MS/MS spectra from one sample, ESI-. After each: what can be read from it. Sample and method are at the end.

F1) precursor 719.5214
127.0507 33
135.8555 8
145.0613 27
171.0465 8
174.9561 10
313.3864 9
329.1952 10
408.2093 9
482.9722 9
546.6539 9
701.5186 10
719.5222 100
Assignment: Not annotated. Retention 6.2 min. CE 30.

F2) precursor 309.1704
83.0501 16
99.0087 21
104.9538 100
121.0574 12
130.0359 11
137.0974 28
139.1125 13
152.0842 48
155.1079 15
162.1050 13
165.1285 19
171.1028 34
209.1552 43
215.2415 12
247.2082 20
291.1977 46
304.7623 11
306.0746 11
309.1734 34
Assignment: Tentative composition C17H25O5-. The call may need more than this one scan. The spectrum may be mixed. Retention 7.4 min. CE 30.
Peak formulas, by exact mass: 83.0501 C5H7O-; 99.0087 C4H3O3-; 137.0974 C9H13O-; 139.1125 C9H15O-; 152.0842 C9H12O2-•; 155.1079 C9H15O2-; 162.1050 C11H14O-•; 165.1285 C11H17O-; 171.1028 C9H15O3-; 209.1552 C13H21O2-; 309.1734 C17H25O5- (precursor)

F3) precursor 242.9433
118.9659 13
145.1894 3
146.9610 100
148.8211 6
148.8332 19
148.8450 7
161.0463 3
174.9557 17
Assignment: Likely inorganic or metal-containing ion. Retention 6.3 min. CE 30.

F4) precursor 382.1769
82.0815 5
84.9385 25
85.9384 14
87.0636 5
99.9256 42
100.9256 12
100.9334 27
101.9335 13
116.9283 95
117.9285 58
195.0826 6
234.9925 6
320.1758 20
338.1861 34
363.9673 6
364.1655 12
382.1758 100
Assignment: Losses from the precursor: H2O to 364.1655, CO2 to 338.1861. Retention 7.1 min. CE 30.

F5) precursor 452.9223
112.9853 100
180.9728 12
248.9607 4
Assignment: Reads as salt cluster ion (C7H7O14Na6-). Retention 6.4 min. CE 30.

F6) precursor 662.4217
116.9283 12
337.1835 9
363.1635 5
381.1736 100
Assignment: Ranked ion formulas (unconfirmed): C44H56NO4- 0.65. Top candidate: [M-H]- of C44H57NO4. Retention 7.1 min. CE 30.

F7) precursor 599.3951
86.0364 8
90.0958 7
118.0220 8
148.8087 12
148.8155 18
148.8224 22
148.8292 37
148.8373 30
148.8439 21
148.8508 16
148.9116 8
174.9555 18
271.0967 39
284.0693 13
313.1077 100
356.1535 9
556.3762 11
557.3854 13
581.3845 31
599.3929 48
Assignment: Tentative composition C36H55O7-. Retention 7.0 min. CE 30.
Peak formulas, by exact mass: 271.0967 C16H15O4-; 284.0693 C16H12O5-•; 313.1077 C18H17O5-; 556.3762 C34H52O6-•; 557.3854 C34H53O6-; 581.3845 C36H53O6-; 599.3929 C36H55O7- (precursor)

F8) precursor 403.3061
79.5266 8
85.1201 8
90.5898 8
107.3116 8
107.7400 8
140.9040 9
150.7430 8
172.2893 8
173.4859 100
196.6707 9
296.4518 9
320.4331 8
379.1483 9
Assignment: Tentative composition C22H43O6-. Much of the strong signal is not assigned to this ion. Retention 7.2 min. CE 30.

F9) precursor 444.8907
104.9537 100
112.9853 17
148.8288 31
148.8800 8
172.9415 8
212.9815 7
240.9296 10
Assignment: Likely inorganic or metal-containing ion. Retention 6.8 min. CE 30.

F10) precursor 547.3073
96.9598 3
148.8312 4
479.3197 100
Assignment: Ion C29H48NaO6S-, likely [M-H+HCOONa]- of C28H48O4S; structure open. Class: Steroids and steroid derivatives. Another ion of the same compound would help confirm this. Retention 7.2 min. CE 30.

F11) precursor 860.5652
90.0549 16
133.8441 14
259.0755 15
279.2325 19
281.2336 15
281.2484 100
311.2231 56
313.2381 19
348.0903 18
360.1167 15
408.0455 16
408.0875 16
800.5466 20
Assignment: A weak lead: PC 36:3;O2, C44H82NO10P, [M+HCOO]-. Retention 7.5 min. CE 30.
Peak formulas, by exact mass: 259.0755 C18H11O2-; 279.2325 C18H31O2-; 281.2484 C18H33O2-; 311.2231 C18H31O4-; 313.2381 C18H33O4-; 348.0903 C21H17O3P-•; 800.5466 C43H79NO10P-

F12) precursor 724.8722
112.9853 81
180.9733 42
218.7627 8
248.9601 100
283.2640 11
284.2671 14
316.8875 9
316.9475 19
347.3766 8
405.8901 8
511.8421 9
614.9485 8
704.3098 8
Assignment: Reads as salt cluster ion (C11H7O18F6Na8-). Retention 7.5 min. CE 30.

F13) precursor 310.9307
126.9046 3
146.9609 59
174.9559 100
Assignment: Likely inorganic or metal-containing ion. The spectrum may be mixed. Retention 6.9 min. CE 30.

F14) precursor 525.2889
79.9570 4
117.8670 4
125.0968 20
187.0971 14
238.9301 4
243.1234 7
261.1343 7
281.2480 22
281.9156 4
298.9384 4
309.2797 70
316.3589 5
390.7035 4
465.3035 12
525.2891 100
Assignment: Ranked ion formulas (unconfirmed): C28H45O7S- 0.72. Top candidate: [M-H]- of C28H46O7S. Assuming C28H45O7S-: fragments: 309.2797 C20H37O2-, 281.2480 C18H33O2-, 261.1343 C12H21O6-, 243.1234 C12H19O5-, 187.0971 C9H15O4-, 125.0968 C8H13O-. Retention 6.9 min. CE 30.

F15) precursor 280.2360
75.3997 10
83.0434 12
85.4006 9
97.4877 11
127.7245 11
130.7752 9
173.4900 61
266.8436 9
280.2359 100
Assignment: Tentative composition C18H31O2-. The selected precursor is its M+1 isotope peak. Retention 6.8 min. CE 30.

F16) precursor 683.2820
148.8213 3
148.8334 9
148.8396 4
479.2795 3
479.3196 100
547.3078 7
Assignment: Ranked ion formulas (unconfirmed): C35H43N2O12- 0.21. Retention 7.2 min. CE 30.

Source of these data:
Species: Helicoverpa armigera
MS platform: Thermo Fusion Tribrid Orbitrap
Treatment: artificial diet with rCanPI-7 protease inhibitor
Method: negative mode
Medium: artificial diet
Material: whole larvae
Time: early response (0.5-6 h)
This injection: sample source: Early
Data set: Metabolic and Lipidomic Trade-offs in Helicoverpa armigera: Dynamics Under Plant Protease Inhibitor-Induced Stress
